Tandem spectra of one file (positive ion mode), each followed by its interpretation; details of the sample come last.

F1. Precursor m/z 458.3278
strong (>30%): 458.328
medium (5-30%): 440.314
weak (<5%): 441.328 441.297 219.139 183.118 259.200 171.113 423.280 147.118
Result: Best ion formula, uncertain: C28H44NO4+. Eluted at 327 s.

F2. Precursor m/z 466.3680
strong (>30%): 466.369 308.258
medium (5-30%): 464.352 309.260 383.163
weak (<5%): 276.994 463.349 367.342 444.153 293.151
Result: No confident match or formula. Eluted at 326 s.

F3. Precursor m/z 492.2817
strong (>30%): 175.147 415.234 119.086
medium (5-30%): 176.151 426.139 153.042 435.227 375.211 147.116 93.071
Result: C23H42NO10+; most likely C23H38O10 as [M+NH4]+. No structure assigned. This scan alone may not settle the call. Eluted at 328 s.
Peak assignments: m/z 93.071 C7H9+; m/z 119.086 C9H11+; m/z 147.116 C11H15+; m/z 153.042 C7H7NO3+•; m/z 175.147 C13H19+; m/z 415.234 C21H35O8+ (C2H7NO2 lost)

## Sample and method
Source: Homo sapiens
Acquired on: maXis
Preparation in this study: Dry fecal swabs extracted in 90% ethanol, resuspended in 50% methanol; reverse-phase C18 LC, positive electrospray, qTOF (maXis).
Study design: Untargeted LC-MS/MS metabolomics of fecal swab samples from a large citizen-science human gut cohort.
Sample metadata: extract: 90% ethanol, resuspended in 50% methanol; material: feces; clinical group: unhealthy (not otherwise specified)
Dataset: AmericanGut3K dataset
